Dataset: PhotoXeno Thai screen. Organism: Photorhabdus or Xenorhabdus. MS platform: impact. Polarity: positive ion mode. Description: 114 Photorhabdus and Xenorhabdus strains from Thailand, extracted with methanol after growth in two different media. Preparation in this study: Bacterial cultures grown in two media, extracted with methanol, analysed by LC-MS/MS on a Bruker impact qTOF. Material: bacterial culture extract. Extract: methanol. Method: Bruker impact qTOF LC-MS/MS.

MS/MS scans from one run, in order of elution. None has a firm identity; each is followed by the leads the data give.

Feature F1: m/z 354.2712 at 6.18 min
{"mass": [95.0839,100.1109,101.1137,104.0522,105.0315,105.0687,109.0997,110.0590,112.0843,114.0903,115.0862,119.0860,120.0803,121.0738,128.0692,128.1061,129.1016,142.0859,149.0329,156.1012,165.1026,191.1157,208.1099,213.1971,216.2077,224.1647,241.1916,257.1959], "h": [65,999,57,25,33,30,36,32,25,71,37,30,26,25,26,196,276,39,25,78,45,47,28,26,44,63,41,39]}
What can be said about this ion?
Small ions: 100.1109 C6H14N+. Candidate ion formulas, none certain: C19H36N3O3+ 0.24.

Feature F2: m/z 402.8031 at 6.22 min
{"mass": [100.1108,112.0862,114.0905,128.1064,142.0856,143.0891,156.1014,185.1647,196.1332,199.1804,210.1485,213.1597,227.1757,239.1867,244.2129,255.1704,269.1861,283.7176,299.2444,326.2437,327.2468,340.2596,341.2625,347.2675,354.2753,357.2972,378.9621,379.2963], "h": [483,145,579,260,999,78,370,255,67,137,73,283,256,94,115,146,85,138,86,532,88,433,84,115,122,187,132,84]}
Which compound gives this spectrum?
Small ions: 100.1108 C6H14N+.

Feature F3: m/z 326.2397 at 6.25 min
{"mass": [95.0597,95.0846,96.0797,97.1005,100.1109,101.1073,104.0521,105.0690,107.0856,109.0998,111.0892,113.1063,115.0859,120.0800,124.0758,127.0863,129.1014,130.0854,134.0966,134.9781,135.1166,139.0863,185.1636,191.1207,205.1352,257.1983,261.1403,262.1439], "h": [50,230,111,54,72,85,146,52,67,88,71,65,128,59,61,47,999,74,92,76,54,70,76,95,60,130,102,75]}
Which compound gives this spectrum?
Small ions: 135.1166 C10H15+, 115.0859 C5H11N2O+, 113.1063 C6H13N2+, 107.0856 C8H11+, 101.1073 C5H13N2+, 100.1109 C6H14N+, 97.1005 C7H13+. Candidate ion formulas, none certain: C17H32N3O3+ 0.09.

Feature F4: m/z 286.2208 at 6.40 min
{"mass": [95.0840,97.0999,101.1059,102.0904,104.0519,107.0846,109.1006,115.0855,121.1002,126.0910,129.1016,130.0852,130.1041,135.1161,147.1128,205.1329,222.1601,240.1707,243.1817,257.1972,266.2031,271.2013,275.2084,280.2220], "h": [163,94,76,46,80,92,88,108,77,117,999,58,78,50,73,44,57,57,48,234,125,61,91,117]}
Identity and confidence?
Small ions: 115.0855 C5H11N2O+, 101.1059 C5H13N2+, 97.0999 C7H13+.

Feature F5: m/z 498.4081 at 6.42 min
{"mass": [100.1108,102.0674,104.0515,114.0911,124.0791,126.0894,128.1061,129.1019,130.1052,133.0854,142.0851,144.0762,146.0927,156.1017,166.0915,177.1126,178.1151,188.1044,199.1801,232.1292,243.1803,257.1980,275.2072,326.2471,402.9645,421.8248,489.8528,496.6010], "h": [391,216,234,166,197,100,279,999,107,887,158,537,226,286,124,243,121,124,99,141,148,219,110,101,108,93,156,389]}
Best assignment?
Small ions: 100.1108 C6H14N+.

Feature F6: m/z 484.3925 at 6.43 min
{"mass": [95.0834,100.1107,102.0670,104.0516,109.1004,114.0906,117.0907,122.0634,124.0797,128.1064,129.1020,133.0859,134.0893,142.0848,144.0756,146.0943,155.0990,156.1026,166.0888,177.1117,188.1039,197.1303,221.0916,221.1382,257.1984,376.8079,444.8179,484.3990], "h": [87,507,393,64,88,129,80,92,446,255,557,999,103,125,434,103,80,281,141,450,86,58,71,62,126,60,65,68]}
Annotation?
Small ions: 156.1026 C8H14NO2+, 100.1107 C6H14N+.

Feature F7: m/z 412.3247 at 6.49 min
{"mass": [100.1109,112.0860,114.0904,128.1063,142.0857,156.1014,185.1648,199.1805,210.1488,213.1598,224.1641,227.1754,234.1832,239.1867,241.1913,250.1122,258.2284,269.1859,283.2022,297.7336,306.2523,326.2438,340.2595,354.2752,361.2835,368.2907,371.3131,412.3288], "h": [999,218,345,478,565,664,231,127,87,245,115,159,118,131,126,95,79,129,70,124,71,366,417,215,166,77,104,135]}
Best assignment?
Small ions: 100.1109 C6H14N+.

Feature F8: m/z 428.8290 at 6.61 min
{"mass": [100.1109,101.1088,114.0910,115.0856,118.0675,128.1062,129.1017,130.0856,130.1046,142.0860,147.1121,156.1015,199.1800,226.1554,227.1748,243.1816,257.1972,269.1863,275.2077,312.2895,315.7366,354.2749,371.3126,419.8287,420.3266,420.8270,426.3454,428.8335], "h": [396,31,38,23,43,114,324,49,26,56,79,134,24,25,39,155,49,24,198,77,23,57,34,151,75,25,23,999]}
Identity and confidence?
Small ions: 115.0856 C5H11N2O+, 100.1109 C6H14N+.

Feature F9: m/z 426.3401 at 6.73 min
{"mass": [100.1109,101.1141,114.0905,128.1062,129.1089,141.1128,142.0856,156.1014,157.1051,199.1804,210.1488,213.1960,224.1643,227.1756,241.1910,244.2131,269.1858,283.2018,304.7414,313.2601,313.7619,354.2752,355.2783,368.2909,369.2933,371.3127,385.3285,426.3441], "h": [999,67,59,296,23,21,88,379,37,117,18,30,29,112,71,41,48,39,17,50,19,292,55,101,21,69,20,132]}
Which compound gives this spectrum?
Small ions: 100.1109 C6H14N+.

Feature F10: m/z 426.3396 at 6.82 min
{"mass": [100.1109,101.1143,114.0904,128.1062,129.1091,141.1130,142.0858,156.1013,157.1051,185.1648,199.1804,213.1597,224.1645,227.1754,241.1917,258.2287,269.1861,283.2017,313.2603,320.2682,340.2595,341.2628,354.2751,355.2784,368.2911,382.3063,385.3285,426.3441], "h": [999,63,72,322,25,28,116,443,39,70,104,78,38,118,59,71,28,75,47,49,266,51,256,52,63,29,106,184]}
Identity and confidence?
Small ions: 100.1109 C6H14N+.

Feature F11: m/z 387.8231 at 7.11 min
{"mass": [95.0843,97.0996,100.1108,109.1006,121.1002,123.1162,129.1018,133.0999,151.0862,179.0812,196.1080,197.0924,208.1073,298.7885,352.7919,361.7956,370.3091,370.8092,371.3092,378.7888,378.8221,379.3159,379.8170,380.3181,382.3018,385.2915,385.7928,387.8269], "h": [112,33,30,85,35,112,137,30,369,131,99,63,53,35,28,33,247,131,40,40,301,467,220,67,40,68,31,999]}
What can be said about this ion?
Small ions: 100.1108 C6H14N+, 97.0996 C7H13+.

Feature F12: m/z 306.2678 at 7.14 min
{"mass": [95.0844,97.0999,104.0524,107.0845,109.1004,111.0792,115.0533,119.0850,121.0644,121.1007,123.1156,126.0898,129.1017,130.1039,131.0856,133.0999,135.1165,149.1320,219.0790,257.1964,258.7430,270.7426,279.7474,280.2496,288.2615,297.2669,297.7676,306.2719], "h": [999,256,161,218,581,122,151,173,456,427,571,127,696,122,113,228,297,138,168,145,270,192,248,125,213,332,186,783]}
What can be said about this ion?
Small ions: 97.0999 C7H13+.

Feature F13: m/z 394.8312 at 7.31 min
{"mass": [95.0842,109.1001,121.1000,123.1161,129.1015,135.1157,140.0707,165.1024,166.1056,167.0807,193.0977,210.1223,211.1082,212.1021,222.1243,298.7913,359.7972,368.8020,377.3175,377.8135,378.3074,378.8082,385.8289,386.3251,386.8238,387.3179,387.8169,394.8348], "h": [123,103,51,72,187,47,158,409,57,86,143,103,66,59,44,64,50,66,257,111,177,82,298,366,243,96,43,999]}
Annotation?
Neutral losses: H2O + NH3 to 359.7972.

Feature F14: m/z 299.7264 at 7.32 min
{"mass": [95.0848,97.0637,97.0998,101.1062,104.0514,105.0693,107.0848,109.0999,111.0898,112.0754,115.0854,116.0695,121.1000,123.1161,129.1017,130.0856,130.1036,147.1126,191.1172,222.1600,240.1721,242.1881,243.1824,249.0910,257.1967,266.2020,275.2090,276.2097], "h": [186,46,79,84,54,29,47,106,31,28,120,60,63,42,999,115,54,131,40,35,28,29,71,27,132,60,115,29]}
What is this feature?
Small ions: 97.0998 C7H13+.

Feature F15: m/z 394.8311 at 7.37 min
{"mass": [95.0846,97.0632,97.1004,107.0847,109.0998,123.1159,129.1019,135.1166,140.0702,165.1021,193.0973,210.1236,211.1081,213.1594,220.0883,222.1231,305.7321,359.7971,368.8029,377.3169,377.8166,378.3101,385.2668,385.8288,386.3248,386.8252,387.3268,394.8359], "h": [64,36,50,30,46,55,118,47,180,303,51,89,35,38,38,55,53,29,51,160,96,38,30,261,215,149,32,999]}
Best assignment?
Small ions: 135.1166 C10H15+, 97.1004 C7H13+.

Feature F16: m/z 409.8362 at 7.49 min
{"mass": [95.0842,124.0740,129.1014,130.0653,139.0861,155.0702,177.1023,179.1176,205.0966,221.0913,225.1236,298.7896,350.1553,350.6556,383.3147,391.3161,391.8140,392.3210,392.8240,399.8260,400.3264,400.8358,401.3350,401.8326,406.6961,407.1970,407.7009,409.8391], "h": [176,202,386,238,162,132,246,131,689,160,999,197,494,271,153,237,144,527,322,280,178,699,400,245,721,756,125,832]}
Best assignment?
No annotation.

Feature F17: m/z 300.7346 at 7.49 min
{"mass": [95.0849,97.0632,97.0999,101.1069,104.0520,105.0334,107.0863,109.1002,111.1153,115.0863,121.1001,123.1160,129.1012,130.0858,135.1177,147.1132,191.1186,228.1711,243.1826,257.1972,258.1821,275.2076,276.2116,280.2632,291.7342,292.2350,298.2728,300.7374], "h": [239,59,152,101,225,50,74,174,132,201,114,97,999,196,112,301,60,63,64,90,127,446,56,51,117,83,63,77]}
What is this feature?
Small ions: 97.0999 C7H13+.

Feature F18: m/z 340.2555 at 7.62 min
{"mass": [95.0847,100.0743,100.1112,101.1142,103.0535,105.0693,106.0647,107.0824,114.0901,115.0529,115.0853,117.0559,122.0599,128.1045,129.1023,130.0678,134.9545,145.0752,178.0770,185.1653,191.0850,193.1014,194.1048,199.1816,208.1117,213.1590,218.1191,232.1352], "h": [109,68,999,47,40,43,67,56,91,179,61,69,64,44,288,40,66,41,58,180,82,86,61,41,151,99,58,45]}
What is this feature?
Small ions: 115.0853 C5H11N2O+, 100.1112 C6H14N+. Candidate ion formulas, none certain: C18H34N3O3+ 0.14.

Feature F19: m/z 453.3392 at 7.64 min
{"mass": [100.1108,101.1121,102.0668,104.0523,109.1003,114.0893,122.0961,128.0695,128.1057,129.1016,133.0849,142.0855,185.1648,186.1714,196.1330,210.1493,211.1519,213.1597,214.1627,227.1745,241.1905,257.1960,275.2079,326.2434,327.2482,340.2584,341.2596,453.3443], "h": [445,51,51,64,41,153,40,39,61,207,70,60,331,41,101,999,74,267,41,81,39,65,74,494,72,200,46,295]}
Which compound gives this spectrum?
Tentative composition C24H45N4O4+.
Peak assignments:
  100.1108: C6H14N+
  109.1003: C8H13+
  128.1057: C7H14NO+
  142.0855: C7H12NO2+
  185.1648: C10H21N2O+
  196.1330: C11H18NO2+
  210.1493: C12H20NO2+
  213.1597: C11H21N2O2+
  227.1745: C12H23N2O2+
  257.1960: C12H25N4O2+ (loss of C12H20O2)
  453.3443: precursor
